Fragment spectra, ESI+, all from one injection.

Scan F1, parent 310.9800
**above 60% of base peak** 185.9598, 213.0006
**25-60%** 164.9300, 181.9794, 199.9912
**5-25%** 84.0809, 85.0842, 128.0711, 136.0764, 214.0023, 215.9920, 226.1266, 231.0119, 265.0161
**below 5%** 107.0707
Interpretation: By mass alone: 84.0809 C5H10N+. It comes off at 19 s.

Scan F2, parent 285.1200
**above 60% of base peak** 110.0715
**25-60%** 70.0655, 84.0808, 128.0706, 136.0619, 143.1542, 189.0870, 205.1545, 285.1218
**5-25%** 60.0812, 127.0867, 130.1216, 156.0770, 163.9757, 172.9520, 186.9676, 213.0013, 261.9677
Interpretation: Neutral losses: HPO3 to 205.1545. By mass alone: 156.0770 C6H10N3O2+, 143.1542 C8H19N2+, 136.0619 C5H6N5+, 128.0706 C6H10NO2+, 127.0867 C6H11N2O+, 110.0715 C5H8N3+, 84.0808 C5H10N+, 70.0655 C4H8N+, 60.0812 C3H10N+. It comes off at 20 s.

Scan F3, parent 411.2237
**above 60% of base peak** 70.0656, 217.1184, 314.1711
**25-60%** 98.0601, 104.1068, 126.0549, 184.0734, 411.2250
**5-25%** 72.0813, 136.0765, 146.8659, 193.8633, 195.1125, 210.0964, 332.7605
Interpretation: Ranked ion formulas (unconfirmed): C19H31N4O6+ 0.18. By mass alone: 126.0549 C6H8NO2+, 104.1068 C5H14NO+, 98.0601 C5H8NO+, 72.0813 C4H10N+, 70.0656 C4H8N+. It comes off at 28 s.

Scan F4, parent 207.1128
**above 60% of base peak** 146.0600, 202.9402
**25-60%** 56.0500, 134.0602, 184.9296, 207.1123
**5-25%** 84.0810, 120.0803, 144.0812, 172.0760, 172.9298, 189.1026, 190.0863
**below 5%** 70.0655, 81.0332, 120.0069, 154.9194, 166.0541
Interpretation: Best ion formula, uncertain: C11H15N2O2+. Estimated probability 0.86. It comes off at 29 s.
Assigned peaks: 56.0500: C3H6N+ (loss of C8H9NO2) | 81.0332: C5H5O+ (loss of C6H10N2O) | 84.0810: C5H10N+ (loss of C6H5NO2) | 120.0803: C8H10N+ (loss of C3H5NO2) | 134.0602: C8H8NO+ (loss of C3H7NO) | 144.0812: C10H10N+ (loss of CH5NO2) | 146.0600: C9H8NO+ (loss of C2H7NO) | 172.0760: C11H10NO+ (loss of H2O + NH3) | 189.1026: C11H13N2O+ (loss of H2O) | 190.0863: C11H12NO2+ (loss of NH3) | 207.1123: C11H15N2O2+ precursor

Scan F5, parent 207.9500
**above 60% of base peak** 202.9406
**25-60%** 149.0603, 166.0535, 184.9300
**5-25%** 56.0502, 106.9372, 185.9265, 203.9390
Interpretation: Likely inorganic or metal-containing ion. Estimated probability 0.80. It comes off at 35 s.

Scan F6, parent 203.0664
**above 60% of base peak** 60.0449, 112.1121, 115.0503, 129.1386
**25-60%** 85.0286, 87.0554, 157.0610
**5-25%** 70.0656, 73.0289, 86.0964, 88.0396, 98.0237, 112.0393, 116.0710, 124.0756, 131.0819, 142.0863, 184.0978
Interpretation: Ion formula C7H11N2O5+; adduct and structure open. Class: Carboxylic acids and derivatives. Estimated probability 0.99. It comes off at 42 s.
Assigned peaks: 60.0449: C2H6NO+ (loss of C5H5NO4) | 70.0656: C4H8N+ (loss of C3H3NO5) | 73.0289: C3H5O2+ (loss of C4H6N2O3) | 85.0286: C4H5O2+ (loss of C3H6N2O3) | 87.0554: C3H7N2O+ (loss of C4H4O4) | 88.0396: C3H6NO2+ (loss of C4H5NO3) | 98.0237: C4H4NO2+ (loss of C3H7NO3) | 112.0393: C5H6NO2+ (loss of C2H5NO3) | 115.0503: C4H7N2O2+ (loss of C3H4O3) | 116.0710: C5H10NO2+ (loss of C2HNO3) | 131.0819: C5H11N2O2+ (loss of C2O3) | 157.0610: C6H9N2O3+ (loss of CH2O2)

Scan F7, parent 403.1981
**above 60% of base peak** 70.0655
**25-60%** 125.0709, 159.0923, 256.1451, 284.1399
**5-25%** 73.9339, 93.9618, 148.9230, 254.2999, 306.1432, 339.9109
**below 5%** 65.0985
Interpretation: [M+H]+ of C20H26N4O5; probably CC(O)C(NC(=O)C(Cc1c[nH]c2ccccc12)NC(=O)C1CCCN1)C(=O)O or a near isomer. Class: Carboxylic acids and derivatives. Estimated probability 0.73. It comes off at 123 s.
Ranked candidates for C20H26N4O5 [M+H]+: 73% CC(O)C(NC(=O)C(Cc1c[nH]c2ccccc12)NC(=O)C1CCCN1)C(=O)O | 27% other
Assigned peaks: 70.0655: C4H8N+ | 125.0709: C6H9N2O+ | 159.0923: C10H11N2+ | 256.1451: C15H18N3O+ (loss of C5H9NO4) | 284.1399: C16H18N3O2+ (loss of C4H9NO3)

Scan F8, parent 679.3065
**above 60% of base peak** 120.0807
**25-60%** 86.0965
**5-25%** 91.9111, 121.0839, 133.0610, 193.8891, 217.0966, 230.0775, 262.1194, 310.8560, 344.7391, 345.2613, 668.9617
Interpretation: By mass alone: 120.0807 C8H10N+, 86.0965 C5H12N+. It comes off at 149 s.

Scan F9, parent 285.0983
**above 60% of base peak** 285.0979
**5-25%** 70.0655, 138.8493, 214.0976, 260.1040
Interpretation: Likely formula C14H12N4O3 ([M+H]+, ion C14H13N4O3+). Estimated probability 0.90. It comes off at 159 s.
Assigned peaks: 70.0655: C4H8N+ | 214.0976: C12H12N3O+ (loss of C2HNO2) | 285.0979: C14H13N4O3+ precursor

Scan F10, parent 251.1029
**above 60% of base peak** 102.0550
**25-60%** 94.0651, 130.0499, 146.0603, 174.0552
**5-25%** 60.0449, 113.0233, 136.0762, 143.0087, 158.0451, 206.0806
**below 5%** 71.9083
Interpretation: Tentatively methyl 4-(2-aminophenyl)-2-formamido-4-oxobutanoate, COC(=O)C(CC(=O)c1ccccc1N)NC=O or a related isomer (C12H14N2O4, [M+H]+). Class: Carboxylic acids and derivatives. Estimated probability 0.51. It comes off at 187 s.
Ranked candidates for C12H14N2O4 [M+H]+: 34% methyl 4-(2-aminophenyl)-2-formamido-4-oxobutanoate, COC(=O)C(CC(=O)c1ccccc1N)NC=O | 66% other
Assigned peaks: 60.0449: C2H6NO+ (loss of C10H9NO3) | 94.0651: C6H8N+ (loss of C6H7NO4) | 102.0550: C4H8NO2+ (loss of C8H7NO2) | 113.0233: C5H5O3+ (loss of C7H10N2O) | 130.0499: C5H8NO3+ (loss of C7H7NO) | 136.0762: C8H10NO+ (loss of C4H5NO3) | 143.0087: C4H3N2O4+ (loss of C8H12) | 146.0603: C9H8NO+ (loss of C3H7NO3) | 158.0451: C6H8NO4+ (loss of C6H7N) | 174.0552: C10H8NO2+ (loss of C2H7NO2) | 206.0806: C11H12NO3+ (loss of CH3NO)

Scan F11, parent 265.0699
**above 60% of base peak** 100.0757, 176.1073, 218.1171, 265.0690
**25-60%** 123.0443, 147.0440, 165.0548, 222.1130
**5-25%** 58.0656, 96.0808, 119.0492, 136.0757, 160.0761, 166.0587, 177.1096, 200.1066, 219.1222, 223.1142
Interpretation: Ion formula C12H10N4NaO2+; adduct and structure open. This ion alone may not settle the call. It comes off at 195 s.

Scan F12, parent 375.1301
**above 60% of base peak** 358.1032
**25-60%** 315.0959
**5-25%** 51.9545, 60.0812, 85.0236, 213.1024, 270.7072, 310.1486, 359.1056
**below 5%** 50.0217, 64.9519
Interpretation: Ranked ion formulas (unconfirmed): C20H24ClN2OS+ 0.47. Neutral losses: NH3 to 358.1032. By mass alone: 60.0812 C3H10N+. It comes off at 215 s.

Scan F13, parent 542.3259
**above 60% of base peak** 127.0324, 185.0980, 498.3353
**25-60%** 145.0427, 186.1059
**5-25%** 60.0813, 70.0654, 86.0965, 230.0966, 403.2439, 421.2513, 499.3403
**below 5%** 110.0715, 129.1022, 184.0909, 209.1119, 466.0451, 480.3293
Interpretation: Neutral losses: CO2 to 498.3353. By mass alone: 86.0965 C5H12N+, 70.0654 C4H8N+, 60.0813 C3H10N+. It comes off at 223 s.

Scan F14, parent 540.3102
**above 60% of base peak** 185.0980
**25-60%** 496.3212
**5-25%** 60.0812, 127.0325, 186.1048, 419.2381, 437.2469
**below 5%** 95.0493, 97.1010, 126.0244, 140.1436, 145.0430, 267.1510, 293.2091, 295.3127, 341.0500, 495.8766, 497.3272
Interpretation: Neutral losses: CO2 to 496.3212. By mass alone: 60.0812 C3H10N+. It comes off at 227 s.

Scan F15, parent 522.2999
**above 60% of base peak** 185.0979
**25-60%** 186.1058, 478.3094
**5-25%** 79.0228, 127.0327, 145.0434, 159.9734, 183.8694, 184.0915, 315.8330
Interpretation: Ranked ion formulas (unconfirmed): C27H44N3O5S+ 0.13. Neutral losses: CO2 to 478.3094. It comes off at 234 s.

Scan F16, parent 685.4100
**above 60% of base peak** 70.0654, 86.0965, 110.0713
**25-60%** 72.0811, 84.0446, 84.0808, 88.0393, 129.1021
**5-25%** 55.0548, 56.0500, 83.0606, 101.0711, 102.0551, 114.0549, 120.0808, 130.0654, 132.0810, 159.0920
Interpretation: By mass alone: 159.0920 C10H11N2+, 132.0810 C9H10N+, 130.0654 C9H8N+, 129.1021 C6H13N2O+, 120.0808 C8H10N+, 114.0549 C5H8NO2+, 110.0713 C5H8N3+, 102.0551 C4H8NO2+, 101.0711 C4H9N2O+, 88.0393 C3H6NO2+, 86.0965 C5H12N+, 84.0808 C5H10N+, 84.0446 C4H6NO+, 83.0606 C4H7N2+, 72.0811 C4H10N+, 70.0654 C4H8N+, 56.0500 C3H6N+, 55.0548 C4H7+. It comes off at 236 s.

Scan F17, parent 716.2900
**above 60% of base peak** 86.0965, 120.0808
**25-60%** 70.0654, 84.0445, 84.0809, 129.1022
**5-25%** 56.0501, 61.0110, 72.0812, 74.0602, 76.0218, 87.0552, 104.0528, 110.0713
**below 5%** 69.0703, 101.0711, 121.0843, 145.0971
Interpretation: By mass alone: 129.1022 C6H13N2O+, 120.0808 C8H10N+, 110.0713 C5H8N3+, 87.0552 C3H7N2O+, 86.0965 C5H12N+, 84.0809 C5H10N+, 84.0445 C4H6NO+, 74.0602 C3H8NO+, 72.0812 C4H10N+, 70.0654 C4H8N+, 56.0501 C3H6N+. It comes off at 245 s.

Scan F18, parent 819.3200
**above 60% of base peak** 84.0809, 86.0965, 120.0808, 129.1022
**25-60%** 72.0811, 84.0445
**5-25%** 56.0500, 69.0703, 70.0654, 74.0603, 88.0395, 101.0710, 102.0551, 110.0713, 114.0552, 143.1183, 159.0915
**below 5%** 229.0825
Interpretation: By mass alone: 159.0915 C10H11N2+, 143.1183 C7H15N2O+, 129.1022 C6H13N2O+, 120.0808 C8H10N+, 114.0552 C5H8NO2+, 110.0713 C5H8N3+, 102.0551 C4H8NO2+, 101.0710 C4H9N2O+, 88.0395 C3H6NO2+, 86.0965 C5H12N+, 84.0809 C5H10N+, 84.0445 C4H6NO+, 74.0603 C3H8NO+, 72.0811 C4H10N+, 70.0654 C4H8N+, 69.0703 C5H9+, 56.0500 C3H6N+. It comes off at 248 s.

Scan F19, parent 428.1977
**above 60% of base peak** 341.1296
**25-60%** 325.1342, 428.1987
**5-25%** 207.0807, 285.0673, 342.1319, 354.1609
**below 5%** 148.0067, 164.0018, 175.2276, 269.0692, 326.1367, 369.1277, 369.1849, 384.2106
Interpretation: Ranked ion formulas (unconfirmed): C24H31NO4P+ 0.37; C23H27FN3O4+ 0.17. It comes off at 251 s.

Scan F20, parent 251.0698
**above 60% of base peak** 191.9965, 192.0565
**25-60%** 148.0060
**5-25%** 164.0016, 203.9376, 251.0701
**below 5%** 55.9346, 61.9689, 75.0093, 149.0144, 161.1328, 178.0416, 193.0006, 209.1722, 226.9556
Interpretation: Probably not a sample metabolite as such: calcium adduct ion, CaC10H15N2O3+. Estimated probability 0.76. It comes off at 251 s.

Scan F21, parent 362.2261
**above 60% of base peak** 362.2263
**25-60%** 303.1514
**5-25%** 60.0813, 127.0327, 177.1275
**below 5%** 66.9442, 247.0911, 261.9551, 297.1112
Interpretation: Ranked ion formulas (unconfirmed): C20H32N3OS+ 0.80. If right, neutral C20H31N3OS, [M+H]+. Assuming C20H32N3OS+: assigned ions: 303.1514 C17H23N2OS+, 247.0911 C13H15N2OS+, 177.1275 C12H17O+, 127.0327 C5H7N2S+, 60.0813 C3H10N+. It comes off at 252 s.

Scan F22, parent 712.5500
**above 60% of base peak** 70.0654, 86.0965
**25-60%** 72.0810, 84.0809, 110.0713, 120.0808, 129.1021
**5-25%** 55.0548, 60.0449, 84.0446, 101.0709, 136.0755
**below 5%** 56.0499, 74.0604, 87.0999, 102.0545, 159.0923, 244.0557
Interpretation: By mass alone: 129.1021 C6H13N2O+, 120.0808 C8H10N+, 110.0713 C5H8N3+, 101.0709 C4H9N2O+, 86.0965 C5H12N+, 84.0809 C5H10N+, 84.0446 C4H6NO+, 72.0810 C4H10N+, 70.0654 C4H8N+, 60.0449 C2H6NO+, 55.0548 C4H7+. It comes off at 265 s.

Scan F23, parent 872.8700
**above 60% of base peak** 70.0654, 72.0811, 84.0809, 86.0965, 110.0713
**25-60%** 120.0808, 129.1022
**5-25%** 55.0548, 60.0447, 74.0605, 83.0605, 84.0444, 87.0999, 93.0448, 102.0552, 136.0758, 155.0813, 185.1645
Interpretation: By mass alone: 136.0758 C8H10NO+, 129.1022 C6H13N2O+, 120.0808 C8H10N+, 110.0713 C5H8N3+, 102.0552 C4H8NO2+, 93.0448 C5H5N2+, 86.0965 C5H12N+, 84.0809 C5H10N+, 84.0444 C4H6NO+, 83.0605 C4H7N2+, 74.0605 C3H8NO+, 72.0811 C4H10N+, 70.0654 C4H8N+, 60.0447 C2H6NO+, 55.0548 C4H7+. It comes off at 265 s.

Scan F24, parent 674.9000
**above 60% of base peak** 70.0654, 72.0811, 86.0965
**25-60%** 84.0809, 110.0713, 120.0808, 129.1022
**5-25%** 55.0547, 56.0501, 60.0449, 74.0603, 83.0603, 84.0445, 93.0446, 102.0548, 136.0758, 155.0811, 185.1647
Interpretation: By mass alone: 136.0758 C8H10NO+, 129.1022 C6H13N2O+, 120.0808 C8H10N+, 110.0713 C5H8N3+, 102.0548 C4H8NO2+, 93.0446 C5H5N2+, 86.0965 C5H12N+, 84.0809 C5H10N+, 84.0445 C4H6NO+, 83.0603 C4H7N2+, 74.0603 C3H8NO+, 72.0811 C4H10N+, 70.0654 C4H8N+, 60.0449 C2H6NO+, 56.0501 C3H6N+, 55.0547 C4H7+. It comes off at 265 s.

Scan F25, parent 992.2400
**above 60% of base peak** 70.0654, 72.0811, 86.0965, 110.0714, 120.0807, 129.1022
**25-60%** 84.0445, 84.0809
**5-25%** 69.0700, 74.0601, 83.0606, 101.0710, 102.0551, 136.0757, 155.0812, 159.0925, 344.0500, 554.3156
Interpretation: By mass alone: 159.0925 C10H11N2+, 136.0757 C8H10NO+, 129.1022 C6H13N2O+, 120.0807 C8H10N+, 110.0714 C5H8N3+, 102.0551 C4H8NO2+, 101.0710 C4H9N2O+, 86.0965 C5H12N+, 84.0809 C5H10N+, 84.0445 C4H6NO+, 83.0606 C4H7N2+, 74.0601 C3H8NO+, 72.0811 C4H10N+, 70.0654 C4H8N+, 69.0700 C5H9+. It comes off at 265 s.

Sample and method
Organism: Mus musculus
Acquired on: Q Exactive
Preparation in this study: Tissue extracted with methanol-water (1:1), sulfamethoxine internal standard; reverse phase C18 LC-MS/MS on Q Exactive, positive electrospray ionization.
This injection: material: kidney; extract: methanol-water (1:1); method: C18 reverse phase, positive ESI, Q Exactive; sex: female
Title: ABX 3D Mouse Plates 17-21
